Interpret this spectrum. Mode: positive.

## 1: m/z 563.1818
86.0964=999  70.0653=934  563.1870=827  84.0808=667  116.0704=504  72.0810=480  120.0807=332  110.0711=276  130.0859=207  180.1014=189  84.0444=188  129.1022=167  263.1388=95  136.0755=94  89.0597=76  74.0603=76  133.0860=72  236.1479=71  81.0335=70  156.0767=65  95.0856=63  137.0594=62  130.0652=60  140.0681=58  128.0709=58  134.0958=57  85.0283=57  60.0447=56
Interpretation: Ranked ion formulas (unconfirmed): C21H31N4O14+ (score 0.17, explains 100%). Fragments with one fitting formula: 134.0958 C9H12N+, 133.0860 C6H13O3+, 130.0652 C9H8N+, 128.0709 C6H10NO2+, 120.0807 C8H10N+, 116.0704 C5H10NO2+, 95.0856 C7H11+, 89.0597 C4H9O2+, 86.0964 C5H12N+, 85.0283 C4H5O2+, 84.0808 C5H10N+, 84.0444 C4H6NO+, 74.0603 C3H8NO+, 72.0810 C4H10N+, 70.0653 C4H8N+, 60.0447 C2H6NO+. Possible markers: 120.0807 (phenylalanine immonium), 86.0964 (leucine or isoleucine immonium), 84.0808 (lysine or pipecolate immonium). Observed at 2.9 min.

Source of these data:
Organism or sample type: Mus musculus
Instrument: Q Exactive
Material: feces
Strain: C57BL/6N
Method: C18 UHPLC, Q Exactive, positive mode
Dataset: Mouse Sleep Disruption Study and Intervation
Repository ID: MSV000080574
